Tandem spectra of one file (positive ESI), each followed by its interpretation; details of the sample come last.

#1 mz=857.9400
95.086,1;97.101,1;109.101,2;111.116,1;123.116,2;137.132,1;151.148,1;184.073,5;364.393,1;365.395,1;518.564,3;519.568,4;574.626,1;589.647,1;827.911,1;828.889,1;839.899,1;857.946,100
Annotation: Small ions: 151.148 C11H19+, 137.132 C10H17+, 123.116 C9H15+, 111.116 C8H15+, 109.101 C8H13+, 97.101 C7H13+, 95.086 C7H11+. RT 74.7 min.

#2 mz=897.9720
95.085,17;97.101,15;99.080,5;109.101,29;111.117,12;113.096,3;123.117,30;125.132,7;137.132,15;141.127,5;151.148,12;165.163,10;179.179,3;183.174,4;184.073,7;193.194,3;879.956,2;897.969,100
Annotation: Small ions: 165.163 C12H21+, 151.148 C11H19+, 137.132 C10H17+, 125.132 C9H17+, 123.117 C9H15+, 111.117 C8H15+, 109.101 C8H13+, 97.101 C7H13+, 95.085 C7H11+. RT 74.8 min.

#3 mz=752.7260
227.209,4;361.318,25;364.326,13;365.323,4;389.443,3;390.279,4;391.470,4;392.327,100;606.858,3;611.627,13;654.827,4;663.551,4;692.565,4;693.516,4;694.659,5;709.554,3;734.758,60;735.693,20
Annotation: Tentative composition C51H94NO2+. RT 75.0 min.

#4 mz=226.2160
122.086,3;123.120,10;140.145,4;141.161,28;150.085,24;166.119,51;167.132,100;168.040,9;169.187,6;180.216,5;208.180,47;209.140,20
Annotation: Tentative composition C14H28NO+. RT 75.3 min.

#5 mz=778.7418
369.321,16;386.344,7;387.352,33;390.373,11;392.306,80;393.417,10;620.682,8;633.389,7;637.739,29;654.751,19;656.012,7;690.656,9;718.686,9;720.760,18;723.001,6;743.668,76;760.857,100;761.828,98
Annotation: Tentative composition C53H96NO2+. RT 75.3 min.

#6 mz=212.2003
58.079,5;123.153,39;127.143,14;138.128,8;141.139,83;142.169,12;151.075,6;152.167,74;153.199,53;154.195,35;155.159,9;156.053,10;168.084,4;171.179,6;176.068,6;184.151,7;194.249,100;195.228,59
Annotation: Tentative composition C13H26NO+. A better scan would help confirm this. Much of the strong signal is not assigned to this ion. RT 75.3 min.

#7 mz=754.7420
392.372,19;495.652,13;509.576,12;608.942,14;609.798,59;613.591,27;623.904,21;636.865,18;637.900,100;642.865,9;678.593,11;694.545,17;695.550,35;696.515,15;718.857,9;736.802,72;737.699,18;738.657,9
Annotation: Tentative composition C51H96NO2+. RT 76.2 min.

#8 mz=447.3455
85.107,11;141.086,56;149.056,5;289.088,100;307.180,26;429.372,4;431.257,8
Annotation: Tentative composition C28H47O4+. A better scan would help confirm this. Much of the strong signal is not assigned to this ion. RT 76.2 min.

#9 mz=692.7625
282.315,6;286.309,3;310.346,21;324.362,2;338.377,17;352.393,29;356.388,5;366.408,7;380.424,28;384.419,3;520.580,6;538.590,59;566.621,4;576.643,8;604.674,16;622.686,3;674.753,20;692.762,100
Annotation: Likely inorganic or metal-containing ion. A better scan would help confirm this. Estimated probability 0.75. RT 76.5 min.

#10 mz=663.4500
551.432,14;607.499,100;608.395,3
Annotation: Composition C42H64O4P+; not identified further. A better scan would help confirm this. Much of the strong signal is not assigned to this ion. RT 76.6 min.

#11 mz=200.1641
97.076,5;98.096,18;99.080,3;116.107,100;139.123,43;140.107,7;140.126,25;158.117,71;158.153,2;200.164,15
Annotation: Ion C11H22NO2+, likely [M+H]+ of C11H21NO2; structure open. Estimated probability 0.74. RT 76.7 min.
Peak assignments: m/z 98.096 C6H12N+; m/z 116.107 C6H14NO+; m/z 140.107 C8H14NO+; m/z 158.117 C8H16NO2+; m/z 200.164 precursor

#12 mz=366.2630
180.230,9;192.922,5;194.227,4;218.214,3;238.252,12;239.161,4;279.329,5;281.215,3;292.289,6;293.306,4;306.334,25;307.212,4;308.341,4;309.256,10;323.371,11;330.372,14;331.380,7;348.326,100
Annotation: Tentative composition C21H36NO4+. A better scan would help confirm this. Much of the strong signal is not assigned to this ion. RT 77.1 min.

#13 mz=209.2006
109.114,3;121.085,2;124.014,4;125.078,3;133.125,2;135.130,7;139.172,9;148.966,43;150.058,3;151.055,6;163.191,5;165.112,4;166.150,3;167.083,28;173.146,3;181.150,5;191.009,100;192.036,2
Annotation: Composition C13H25N2+; not identified further. A better scan would help confirm this. Much of the strong signal is not assigned to this ion. RT 77.3 min.

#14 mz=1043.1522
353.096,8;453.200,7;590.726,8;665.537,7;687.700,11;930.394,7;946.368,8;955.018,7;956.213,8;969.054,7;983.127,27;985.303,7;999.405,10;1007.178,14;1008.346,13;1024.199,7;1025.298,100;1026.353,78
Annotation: Losses from the precursor: HCl to 1007.178, C2H4O2 to 983.127. RT 77.5 min.

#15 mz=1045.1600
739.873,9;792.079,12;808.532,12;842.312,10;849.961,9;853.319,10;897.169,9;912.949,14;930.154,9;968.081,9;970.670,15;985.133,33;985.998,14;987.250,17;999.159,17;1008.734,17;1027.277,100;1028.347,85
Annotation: Losses from the precursor: CH2O2 to 999.159, C2H4O2 to 985.133. RT 77.6 min.

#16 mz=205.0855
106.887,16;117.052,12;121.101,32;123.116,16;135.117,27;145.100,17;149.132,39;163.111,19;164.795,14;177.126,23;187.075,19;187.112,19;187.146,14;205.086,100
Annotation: Tentative composition C12H13O3+. The call may need more than this one scan. RT 78.4 min.

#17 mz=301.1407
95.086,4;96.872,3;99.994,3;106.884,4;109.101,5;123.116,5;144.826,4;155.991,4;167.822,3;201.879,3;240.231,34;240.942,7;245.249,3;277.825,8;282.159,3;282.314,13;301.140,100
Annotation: Small ions: 123.116 C9H15+, 109.101 C8H13+, 95.086 C7H11+. RT 78.6 min.

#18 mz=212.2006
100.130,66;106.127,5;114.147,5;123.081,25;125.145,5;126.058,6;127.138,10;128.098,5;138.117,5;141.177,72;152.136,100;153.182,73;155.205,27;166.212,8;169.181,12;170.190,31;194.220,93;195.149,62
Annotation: Tentative composition C13H26NO+. Much of the strong signal is not assigned to this ion. RT 78.7 min.

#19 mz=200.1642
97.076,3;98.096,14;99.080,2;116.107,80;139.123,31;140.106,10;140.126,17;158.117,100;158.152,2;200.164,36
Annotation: Ion C11H22NO2+, likely [M+H]+ of C11H21NO2; structure open. Estimated probability 0.74. RT 78.8 min.
Peak assignments: m/z 98.096 C6H12N+; m/z 116.107 C6H14NO+; m/z 140.106 C8H14NO+; m/z 158.117 C8H16NO2+; m/z 200.164 precursor

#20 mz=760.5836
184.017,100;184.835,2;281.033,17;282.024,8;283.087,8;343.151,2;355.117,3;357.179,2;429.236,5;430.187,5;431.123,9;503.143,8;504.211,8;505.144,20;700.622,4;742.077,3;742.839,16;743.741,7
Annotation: Likely the lipid PC 34:1 (C42H82NO8P, [M+H]+). Estimated probability 0.89. RT 79.0 min.
Peak assignments: m/z 184.017 C7H7NO3P+

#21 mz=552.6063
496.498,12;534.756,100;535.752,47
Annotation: Tentative composition C37H78NO+. RT 79.2 min.

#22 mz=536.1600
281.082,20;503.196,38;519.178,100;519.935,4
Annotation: Likely siloxane background ion. A better scan would help confirm this. Estimated probability 0.93. RT 79.4 min.

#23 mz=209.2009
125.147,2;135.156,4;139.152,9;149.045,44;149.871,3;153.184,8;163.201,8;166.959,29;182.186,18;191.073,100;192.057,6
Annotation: Composition C13H25N2+; not identified further. A better scan would help confirm this. Much of the strong signal is not assigned to this ion. RT 79.4 min.

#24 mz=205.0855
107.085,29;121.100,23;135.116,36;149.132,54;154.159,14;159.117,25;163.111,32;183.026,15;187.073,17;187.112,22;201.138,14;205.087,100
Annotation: Tentative composition C12H13O3+. The call may need more than this one scan. RT 79.5 min.

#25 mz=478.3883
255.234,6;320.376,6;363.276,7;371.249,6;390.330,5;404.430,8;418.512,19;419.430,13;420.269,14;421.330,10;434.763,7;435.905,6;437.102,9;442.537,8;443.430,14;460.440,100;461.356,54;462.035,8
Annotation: Tentative composition C29H52NO4+. A better scan would help confirm this. Much of the strong signal is not assigned to this ion. RT 79.6 min.

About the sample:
Organism: Homo sapiens
Instrument: LTQ Orbitrap Velos
Sample metadata: method: lipidomics LC-MS/MS, HSST3 column, positive mode; material: primary lung fibroblasts; time: 36 h; treatment: icMERS-CoV infection
Project: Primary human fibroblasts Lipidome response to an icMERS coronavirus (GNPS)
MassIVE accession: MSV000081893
